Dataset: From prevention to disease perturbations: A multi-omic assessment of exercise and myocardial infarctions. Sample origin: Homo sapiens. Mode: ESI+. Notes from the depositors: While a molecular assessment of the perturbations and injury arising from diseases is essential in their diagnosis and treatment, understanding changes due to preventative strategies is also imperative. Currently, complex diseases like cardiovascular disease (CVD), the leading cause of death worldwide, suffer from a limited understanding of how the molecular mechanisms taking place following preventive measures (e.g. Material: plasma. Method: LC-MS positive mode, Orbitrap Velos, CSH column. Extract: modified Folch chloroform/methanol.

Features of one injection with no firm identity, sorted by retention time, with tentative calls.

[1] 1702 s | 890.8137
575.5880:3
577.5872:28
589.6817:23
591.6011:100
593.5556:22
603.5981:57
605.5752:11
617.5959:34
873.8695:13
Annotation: Ion formula probably C56H108NO6+.

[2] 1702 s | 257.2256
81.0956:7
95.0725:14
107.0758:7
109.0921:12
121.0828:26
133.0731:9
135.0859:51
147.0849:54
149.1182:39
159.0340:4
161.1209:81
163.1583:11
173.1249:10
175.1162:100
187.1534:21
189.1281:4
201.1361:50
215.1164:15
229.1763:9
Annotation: The ion is C19H29+. This scan alone may not settle the call. Some main peaks are unassigned, so the spectrum may be mixed.

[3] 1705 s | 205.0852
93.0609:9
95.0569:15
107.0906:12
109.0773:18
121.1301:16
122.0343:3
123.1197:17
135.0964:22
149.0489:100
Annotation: The ion is C12H13O3+. This scan alone may not settle the call. Some main peaks are unassigned, so the spectrum may be mixed.
